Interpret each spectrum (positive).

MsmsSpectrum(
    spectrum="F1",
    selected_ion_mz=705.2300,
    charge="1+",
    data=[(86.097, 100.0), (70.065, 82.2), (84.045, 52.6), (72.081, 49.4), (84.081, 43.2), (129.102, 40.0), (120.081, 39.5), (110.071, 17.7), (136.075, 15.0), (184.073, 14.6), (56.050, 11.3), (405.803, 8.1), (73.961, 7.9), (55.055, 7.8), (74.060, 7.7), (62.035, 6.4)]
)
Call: By mass alone: 129.102 C6H13N2O+, 120.081 C8H10N+, 110.071 C5H8N3+, 86.097 C5H12N+, 84.081 C5H10N+, 84.045 C4H6NO+, 74.060 C3H8NO+, 72.081 C4H10N+, 70.065 C4H8N+, 56.050 C3H6N+, 55.055 C4H7+. Often a marker: 120.081 (phenylalanine immonium), 110.071 (histidine immonium), 84.081 (lysine or pipecolate immonium); isomers are possible. Candidate ion formulas, none certain: C24H41N4O20+ 0.47. It comes off at 385 s.

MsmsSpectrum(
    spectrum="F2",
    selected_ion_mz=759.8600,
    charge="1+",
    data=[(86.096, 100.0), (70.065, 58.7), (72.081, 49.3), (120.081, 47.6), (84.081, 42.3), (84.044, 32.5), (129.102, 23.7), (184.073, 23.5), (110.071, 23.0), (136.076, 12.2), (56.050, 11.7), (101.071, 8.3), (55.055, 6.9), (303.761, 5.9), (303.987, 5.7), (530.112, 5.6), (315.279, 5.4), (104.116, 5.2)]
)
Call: By mass alone: 136.076 C8H10NO+, 129.102 C6H13N2O+, 120.081 C8H10N+, 110.071 C5H8N3+, 101.071 C4H9N2O+, 86.096 C5H12N+, 84.081 C5H10N+, 84.044 C4H6NO+, 72.081 C4H10N+, 70.065 C4H8N+, 56.050 C3H6N+, 55.055 C4H7+. Often a marker: 120.081 (phenylalanine immonium), 110.071 (histidine immonium), 84.081 (lysine or pipecolate immonium); isomers are possible. It comes off at 387 s.

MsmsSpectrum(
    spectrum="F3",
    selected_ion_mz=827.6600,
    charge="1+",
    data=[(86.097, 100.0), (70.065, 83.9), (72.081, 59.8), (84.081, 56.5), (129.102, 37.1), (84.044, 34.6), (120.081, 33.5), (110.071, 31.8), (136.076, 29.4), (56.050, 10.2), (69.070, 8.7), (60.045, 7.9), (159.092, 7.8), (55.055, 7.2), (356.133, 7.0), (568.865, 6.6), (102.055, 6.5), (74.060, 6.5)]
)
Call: By mass alone: 159.092 C10H11N2+, 136.076 C8H10NO+, 129.102 C6H13N2O+, 120.081 C8H10N+, 110.071 C5H8N3+, 102.055 C4H8NO2+, 86.097 C5H12N+, 84.081 C5H10N+, 84.044 C4H6NO+, 74.060 C3H8NO+, 72.081 C4H10N+, 70.065 C4H8N+, 69.070 C5H9+, 60.045 C2H6NO+, 56.050 C3H6N+, 55.055 C4H7+. Often a marker: 136.076 (tyrosine immonium), 120.081 (phenylalanine immonium), 110.071 (histidine immonium); isomers are possible. It comes off at 393 s.

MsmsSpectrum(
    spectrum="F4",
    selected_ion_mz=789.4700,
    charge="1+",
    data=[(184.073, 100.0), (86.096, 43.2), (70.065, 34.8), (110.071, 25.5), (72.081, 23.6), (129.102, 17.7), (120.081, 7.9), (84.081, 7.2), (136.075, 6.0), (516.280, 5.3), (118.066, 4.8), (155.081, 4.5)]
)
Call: By mass alone: 129.102 C6H13N2O+, 120.081 C8H10N+, 110.071 C5H8N3+, 86.096 C5H12N+, 84.081 C5H10N+, 72.081 C4H10N+, 70.065 C4H8N+. Often a marker: 110.071 (histidine immonium), 70.065 (proline immonium); isomers are possible. It comes off at 454 s.

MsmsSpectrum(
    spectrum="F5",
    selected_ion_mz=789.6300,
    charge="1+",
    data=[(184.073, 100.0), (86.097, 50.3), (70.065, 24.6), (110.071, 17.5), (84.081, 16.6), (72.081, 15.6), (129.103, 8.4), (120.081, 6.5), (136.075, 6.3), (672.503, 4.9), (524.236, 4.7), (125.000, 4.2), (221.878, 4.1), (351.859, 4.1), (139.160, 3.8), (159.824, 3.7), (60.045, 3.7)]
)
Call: By mass alone: 136.075 C8H10NO+, 129.103 C6H13N2O+, 120.081 C8H10N+, 110.071 C5H8N3+, 86.097 C5H12N+, 84.081 C5H10N+, 72.081 C4H10N+, 70.065 C4H8N+. Often a marker: 110.071 (histidine immonium), 84.081 (lysine or pipecolate immonium), 70.065 (proline immonium); isomers are possible. It comes off at 459 s.

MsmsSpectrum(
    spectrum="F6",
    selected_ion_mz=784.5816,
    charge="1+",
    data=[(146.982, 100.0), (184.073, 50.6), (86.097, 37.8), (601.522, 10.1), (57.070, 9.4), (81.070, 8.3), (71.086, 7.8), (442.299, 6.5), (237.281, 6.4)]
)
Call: The ion is C42H84NNaO8P+. Confidence 0.95. It comes off at 492 s.
Peak formulas, by exact mass: 57.070 = C4H9+; 71.086 = C5H11+; 81.070 = C6H9+; 86.097 = C5H12N+; 146.982 = C2H5NaO4P+; 601.522 = C39H69O4+

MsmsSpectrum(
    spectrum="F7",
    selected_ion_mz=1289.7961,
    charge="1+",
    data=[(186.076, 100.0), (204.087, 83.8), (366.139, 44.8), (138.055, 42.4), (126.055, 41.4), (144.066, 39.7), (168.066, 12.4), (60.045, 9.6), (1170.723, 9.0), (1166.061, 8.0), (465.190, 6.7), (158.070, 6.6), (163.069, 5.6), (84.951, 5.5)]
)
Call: By mass alone: 168.066 C8H10NO3+, 144.066 C6H10NO3+, 138.055 C7H8NO2+, 126.055 C6H8NO2+, 60.045 C2H6NO+. It comes off at 529 s.

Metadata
Source: Mus musculus
Mass spectrometer: Q Exactive
Material: jejunum
Method: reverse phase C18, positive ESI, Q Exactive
Extract: methanol-water (1:1)
Title: ABX 3D Mouse Plates 1-16
Tags: 3DMouse
MassIVE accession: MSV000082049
